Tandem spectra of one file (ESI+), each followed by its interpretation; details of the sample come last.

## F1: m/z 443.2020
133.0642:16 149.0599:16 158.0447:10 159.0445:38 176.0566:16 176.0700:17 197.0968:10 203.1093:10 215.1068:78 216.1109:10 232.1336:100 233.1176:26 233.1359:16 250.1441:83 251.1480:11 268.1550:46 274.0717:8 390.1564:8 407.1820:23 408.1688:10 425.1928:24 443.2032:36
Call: [M+H]+ of C20H30N2O9, probably Amicoumacin B, CC(C)CC(NC(=O)C(O)C(O)C(N)CC(=O)O)C(O)Cc1cccc(O)c1C(=O)O. Class: Carboxylic acids and derivatives. RT 5.2 min.
Possible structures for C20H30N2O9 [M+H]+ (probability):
Amicoumacin B, CC(C)CC(NC(=O)C(O)C(O)C(N)CC(=O)O)C(O)Cc1cccc(O)c1C(=O)O (74%)
none of these (26%)
Fragment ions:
133.0642 C9H9O+
149.0599 C9H9O2+
158.0447 C6H8NO4+
159.0445 C10H7O2+
176.0700 C10H10NO2+
197.0968 C14H13O+
215.1068 C14H15O2+
232.1336 C14H18NO2+
233.1176 C14H17O3+
250.1441 C14H20NO3+
390.1564 C20H24NO7+
407.1820 C20H27N2O7+
425.1928 C20H29N2O8+
443.2032 C20H31N2O9+ precursor

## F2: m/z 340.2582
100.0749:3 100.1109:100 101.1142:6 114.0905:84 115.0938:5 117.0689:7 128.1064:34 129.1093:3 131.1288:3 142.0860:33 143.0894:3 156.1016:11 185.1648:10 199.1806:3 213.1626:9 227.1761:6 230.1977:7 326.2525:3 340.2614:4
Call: Ranked ion formulas (unconfirmed): C18H34N3O3+ (score 0.20, explains 86%). Small ions: 100.1109 C6H14N+. RT 5.2 min.

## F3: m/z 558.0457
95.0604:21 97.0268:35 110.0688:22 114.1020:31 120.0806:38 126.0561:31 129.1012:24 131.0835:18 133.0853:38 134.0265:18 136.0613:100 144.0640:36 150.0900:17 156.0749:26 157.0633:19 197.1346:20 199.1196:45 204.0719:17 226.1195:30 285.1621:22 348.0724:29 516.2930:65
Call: Small ions: 95.0604 C5H7N2+. RT 5.5 min.

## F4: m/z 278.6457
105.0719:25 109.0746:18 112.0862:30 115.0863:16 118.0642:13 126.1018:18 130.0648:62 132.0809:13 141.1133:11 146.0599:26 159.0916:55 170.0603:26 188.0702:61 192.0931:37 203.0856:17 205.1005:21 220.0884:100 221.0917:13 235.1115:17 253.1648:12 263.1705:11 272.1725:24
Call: Not annotated. RT 5.7 min.

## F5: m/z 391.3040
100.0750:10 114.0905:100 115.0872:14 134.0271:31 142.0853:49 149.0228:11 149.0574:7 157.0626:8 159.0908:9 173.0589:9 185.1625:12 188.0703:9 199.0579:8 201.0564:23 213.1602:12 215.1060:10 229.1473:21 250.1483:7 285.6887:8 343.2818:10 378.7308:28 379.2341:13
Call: Small ions: 115.0872 C5H11N2O+. RT 5.8 min.

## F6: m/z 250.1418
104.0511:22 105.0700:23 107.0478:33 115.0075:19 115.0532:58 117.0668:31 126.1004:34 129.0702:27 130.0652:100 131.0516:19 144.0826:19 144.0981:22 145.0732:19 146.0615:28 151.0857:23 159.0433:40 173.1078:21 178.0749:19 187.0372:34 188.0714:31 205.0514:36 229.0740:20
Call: Ion formula probably C14H20NO3+. Much of the strong signal is not assigned to this ion. RT 5.9 min.

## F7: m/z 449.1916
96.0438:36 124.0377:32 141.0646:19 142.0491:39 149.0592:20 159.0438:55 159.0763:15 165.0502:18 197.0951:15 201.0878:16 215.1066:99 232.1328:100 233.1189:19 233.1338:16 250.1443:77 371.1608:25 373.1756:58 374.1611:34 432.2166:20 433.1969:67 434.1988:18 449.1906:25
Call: [M+H]+ of C22H28N2O8; a weak lead is CC(=O)NC1CC(=O)OC1C(O)C(=O)NC(CC(C)C)C1Cc2cccc(O)c2C(=O)O1 or something close to it. RT 6.4 min.
Possible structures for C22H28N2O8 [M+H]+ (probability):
CC(=O)NC1CC(=O)OC1C(O)C(=O)NC(CC(C)C)C1Cc2cccc(O)c2C(=O)O1 (35%)
CC(=O)OC(C(=O)NC(CC(C)C)C1Cc2cccc(O)c2C(=O)O1)C1OC(=O)CC1N (in silico) (4%)
none of these (61%)
Fragment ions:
96.0438 C5H6NO+
124.0377 C6H6NO2+
141.0646 C6H9N2O2+
142.0491 C6H8NO3+
149.0592 C9H9O2+
159.0438 C10H7O2+
159.0763 C6H11N2O3+
165.0502 C4H9N2O5+
197.0951 C14H13O+
215.1066 C14H15O2+
232.1328 C14H18NO2+
250.1443 C14H20NO3+
371.1608 C20H23N2O5+
373.1756 C20H25N2O5+
374.1611 C20H24NO6+
449.1906 C22H29N2O8+ precursor

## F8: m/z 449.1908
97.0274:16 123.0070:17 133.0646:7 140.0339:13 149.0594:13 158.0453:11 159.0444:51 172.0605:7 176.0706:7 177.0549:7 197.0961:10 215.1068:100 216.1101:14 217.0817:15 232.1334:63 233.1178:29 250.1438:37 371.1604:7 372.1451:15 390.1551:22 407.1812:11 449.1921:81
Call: [M+H]+ of C22H28N2O8; a weak lead is CC(=O)NC1CC(=O)OC1C(O)C(=O)NC(CC(C)C)C1Cc2cccc(O)c2C(=O)O1 or something close to it. RT 6.9 min.
Possible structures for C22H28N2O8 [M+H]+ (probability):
CC(=O)NC1CC(=O)OC1C(O)C(=O)NC(CC(C)C)C1Cc2cccc(O)c2C(=O)O1 (42%)
none of these (58%)
Fragment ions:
97.0274 C5H5O2+
133.0646 C9H9O+
140.0339 C6H6NO3+
149.0594 C9H9O2+
158.0453 C6H8NO4+
159.0444 C10H7O2+
172.0605 C7H10NO4+
176.0706 C10H10NO2+
177.0549 C10H9O3+
197.0961 C14H13O+
215.1068 C14H15O2+
217.0817 C8H13N2O5+
232.1334 C14H18NO2+
233.1178 C14H17O3+
250.1438 C14H20NO3+
371.1604 C20H23N2O5+
372.1451 C20H22NO6+
390.1551 C20H24NO7+
407.1812 C20H27N2O7+
449.1921 C22H29N2O8+ precursor

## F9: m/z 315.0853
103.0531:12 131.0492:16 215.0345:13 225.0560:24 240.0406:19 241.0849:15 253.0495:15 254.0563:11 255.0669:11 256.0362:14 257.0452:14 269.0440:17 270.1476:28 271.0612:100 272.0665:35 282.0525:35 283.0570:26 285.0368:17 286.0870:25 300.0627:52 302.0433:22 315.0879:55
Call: Likely formula C17H14O6 ([M+H]+, ion C17H15O6+). RT 7.7 min.
Fragment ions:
103.0531 C8H7+
131.0492 C9H7O+
215.0345 C12H7O4+
225.0560 C14H9O3+
241.0849 C15H13O3+
253.0495 C15H9O4+
257.0452 C14H9O5+
269.0440 C15H9O5+
271.0612 C15H11O5+
283.0570 C16H11O5+
285.0368 C15H9O6+
315.0879 C17H15O6+ precursor

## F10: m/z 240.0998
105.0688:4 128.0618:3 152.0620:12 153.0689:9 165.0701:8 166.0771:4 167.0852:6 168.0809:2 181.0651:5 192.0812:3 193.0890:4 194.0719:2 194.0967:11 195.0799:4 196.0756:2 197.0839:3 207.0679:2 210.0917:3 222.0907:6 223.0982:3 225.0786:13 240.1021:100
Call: Ion formula probably C15H14NO2+. A better scan would help confirm this. RT 7.8 min.
Fragment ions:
105.0688 C8H9+
153.0689 C12H9+
165.0701 C13H9+
167.0852 C13H11+
168.0809 C12H10N+
181.0651 C13H9O+
192.0812 C14H10N+
194.0967 C14H12N+
195.0799 C14H11O+
196.0756 C13H10NO+
210.0917 C14H12NO+
222.0907 C15H12NO+
240.1021 C15H14NO2+ precursor

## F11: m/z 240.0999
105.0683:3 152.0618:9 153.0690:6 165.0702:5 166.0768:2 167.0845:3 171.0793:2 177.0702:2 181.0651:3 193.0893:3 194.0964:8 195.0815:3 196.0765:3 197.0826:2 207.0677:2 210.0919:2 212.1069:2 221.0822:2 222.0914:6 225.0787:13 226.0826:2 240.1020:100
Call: Ion formula probably C15H14NO2+. A better scan would help confirm this. RT 7.8 min.
Fragment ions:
105.0683 C8H9+
153.0690 C12H9+
165.0702 C13H9+
167.0845 C13H11+
171.0793 C12H11O+
177.0702 C14H9+
181.0651 C13H9O+
194.0964 C14H12N+
195.0815 C14H11O+
196.0765 C13H10NO+
210.0919 C14H12NO+
212.1069 C14H14NO+
222.0914 C15H12NO+
240.1020 C15H14NO2+ precursor

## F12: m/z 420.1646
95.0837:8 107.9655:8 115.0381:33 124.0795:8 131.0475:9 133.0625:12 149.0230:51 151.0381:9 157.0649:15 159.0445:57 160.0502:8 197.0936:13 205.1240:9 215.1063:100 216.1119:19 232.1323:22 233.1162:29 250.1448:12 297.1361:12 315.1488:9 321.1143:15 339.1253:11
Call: Ranked ion formulas (unconfirmed): C18H30NO8S+ (score 0.23, explains 100%). RT 7.9 min.

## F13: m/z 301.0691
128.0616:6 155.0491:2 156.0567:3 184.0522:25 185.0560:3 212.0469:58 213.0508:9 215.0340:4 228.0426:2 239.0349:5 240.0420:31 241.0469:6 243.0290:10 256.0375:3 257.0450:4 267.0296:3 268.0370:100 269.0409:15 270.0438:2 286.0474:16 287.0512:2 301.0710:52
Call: Ranked ion formulas (unconfirmed): C16H13O6+ (score 0.87, explains 97%). If right, neutral C16H12O6, [M+H]+. RT 7.9 min.

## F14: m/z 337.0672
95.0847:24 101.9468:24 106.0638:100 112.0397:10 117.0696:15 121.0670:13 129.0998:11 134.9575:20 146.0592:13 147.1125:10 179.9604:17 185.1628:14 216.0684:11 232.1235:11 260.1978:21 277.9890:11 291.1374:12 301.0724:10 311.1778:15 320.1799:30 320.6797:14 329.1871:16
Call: Small ions: 112.0397 C5H6NO2+. RT 8.0 min.

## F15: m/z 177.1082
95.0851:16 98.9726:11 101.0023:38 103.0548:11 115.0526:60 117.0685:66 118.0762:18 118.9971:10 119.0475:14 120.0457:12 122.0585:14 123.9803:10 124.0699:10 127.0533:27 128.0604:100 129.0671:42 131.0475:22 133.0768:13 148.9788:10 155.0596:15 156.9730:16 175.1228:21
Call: Not annotated. RT 8.1 min.

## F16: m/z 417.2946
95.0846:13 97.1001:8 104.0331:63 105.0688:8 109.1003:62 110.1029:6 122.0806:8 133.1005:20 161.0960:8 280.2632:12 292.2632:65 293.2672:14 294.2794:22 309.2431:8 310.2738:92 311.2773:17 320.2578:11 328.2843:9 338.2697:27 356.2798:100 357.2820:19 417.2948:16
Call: Likely formula C21H40N2O6 ([M+H]+, ion C21H41N2O6+). RT 8.2 min.
Fragment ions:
95.0846 C7H11+
97.1001 C7H13+
104.0331 C3H6NO3+
105.0688 C8H9+
109.1003 C8H13+
122.0806 C4H12NO3+
133.1005 C10H13+
161.0960 C11H13O+
280.2632 C18H34NO+
292.2632 C19H34NO+
294.2794 C19H36NO+
309.2431 C19H33O3+
310.2738 C19H36NO2+
320.2578 C20H34NO2+
328.2843 C19H38NO3+
338.2697 C20H36NO3+
356.2798 C20H38NO4+
417.2948 C21H41N2O6+ precursor

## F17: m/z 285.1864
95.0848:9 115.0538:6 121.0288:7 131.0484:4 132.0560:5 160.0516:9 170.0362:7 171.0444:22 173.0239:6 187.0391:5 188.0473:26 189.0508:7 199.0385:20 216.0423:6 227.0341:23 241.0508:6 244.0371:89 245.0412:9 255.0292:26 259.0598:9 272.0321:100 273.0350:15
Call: Likely metal adduct ion. RT 8.3 min.

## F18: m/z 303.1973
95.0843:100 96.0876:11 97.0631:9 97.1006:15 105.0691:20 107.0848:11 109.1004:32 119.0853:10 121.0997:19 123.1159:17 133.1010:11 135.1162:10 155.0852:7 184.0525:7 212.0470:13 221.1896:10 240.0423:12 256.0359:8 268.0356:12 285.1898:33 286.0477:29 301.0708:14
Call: Ranked ion formulas (unconfirmed): C16H31O3S+ (score 0.82, explains 69%). Assuming C16H31O3S+: fragment formulas: 285.1898 C16H29O2S+, 221.1896 C15H25O+, 135.1162 C10H15+, 133.1010 C10H13+, 123.1159 C9H15+, 121.0997 C9H13+, 119.0853 C9H11+, 109.1004 C8H13+, 107.0848 C8H11+, 105.0691 C8H9+, 97.1006 C7H13+, 97.0631 C6H9O+, 95.0843 C7H11+. RT 8.4 min.

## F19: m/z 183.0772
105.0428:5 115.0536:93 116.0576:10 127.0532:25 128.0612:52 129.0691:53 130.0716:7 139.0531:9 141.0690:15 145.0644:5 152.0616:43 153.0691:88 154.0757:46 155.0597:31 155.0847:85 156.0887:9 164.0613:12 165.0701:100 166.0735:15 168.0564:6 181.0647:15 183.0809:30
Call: Ion formula C13H11O+; adduct and structure open. A better scan would help confirm this. RT 8.4 min.
Fragment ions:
115.0536 C9H7+
127.0532 C10H7+
129.0691 C10H9+
139.0531 C11H7+
141.0690 C11H9+
145.0644 C10H9O+
153.0691 C12H9+
155.0847 C12H11+
165.0701 C13H9+
183.0809 C13H11O+ precursor

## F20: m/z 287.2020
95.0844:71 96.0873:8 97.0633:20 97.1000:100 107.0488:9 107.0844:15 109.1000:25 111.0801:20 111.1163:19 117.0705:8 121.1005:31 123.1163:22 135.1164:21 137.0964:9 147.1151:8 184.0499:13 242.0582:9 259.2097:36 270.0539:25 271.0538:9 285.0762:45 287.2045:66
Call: Mass differences fit CO to 259.2097. Small ions: 111.1163 C8H15+, 97.1000 C7H13+. RT 8.7 min.

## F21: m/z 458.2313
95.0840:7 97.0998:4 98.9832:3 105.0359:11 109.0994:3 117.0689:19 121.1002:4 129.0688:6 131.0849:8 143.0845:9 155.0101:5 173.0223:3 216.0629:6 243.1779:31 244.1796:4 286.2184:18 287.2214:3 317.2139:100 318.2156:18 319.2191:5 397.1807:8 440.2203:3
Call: Ion formula probably C22H37NO7P+. RT 8.8 min.

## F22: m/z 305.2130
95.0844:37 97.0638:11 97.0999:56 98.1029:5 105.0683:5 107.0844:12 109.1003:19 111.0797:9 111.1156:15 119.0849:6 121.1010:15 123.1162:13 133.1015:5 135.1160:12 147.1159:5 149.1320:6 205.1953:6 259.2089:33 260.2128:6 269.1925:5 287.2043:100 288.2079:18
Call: Ranked ion formulas (unconfirmed): C16H33O3S+ (score 0.89, explains 100%). If right, neutral C16H32O3S, [M+H]+. Assuming C16H33O3S+: fragments: 287.2043 C16H31O2S+, 269.1925 C16H29OS+, 259.2089 C15H31OS+, 205.1953 C15H25+, 149.1320 C11H17+, 147.1159 C11H15+, 135.1160 C10H15+, 133.1015 C10H13+, 123.1162 C9H15+, 121.1010 C9H13+, 119.0849 C9H11+, 111.1156 C8H15+, 111.0797 C7H11O+, 109.1003 C8H13+, 107.0844 C8H11+, 105.0683 C8H9+, 97.0999 C7H13+, 97.0638 C6H9O+, 95.0844 C7H11+. Mass differences fit H2O to 287.2043, CH2O2 to 259.2089. RT 8.8 min.

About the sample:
Sample origin: Photorhabdus or Xenorhabdus
Acquired on: impact
Preparation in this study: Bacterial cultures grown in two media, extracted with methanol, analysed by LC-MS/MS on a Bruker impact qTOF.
Run details: material: bacterial culture extract; extract: methanol; method: Bruker impact qTOF LC-MS/MS
Project: PhotoXeno Thai screen
Keywords: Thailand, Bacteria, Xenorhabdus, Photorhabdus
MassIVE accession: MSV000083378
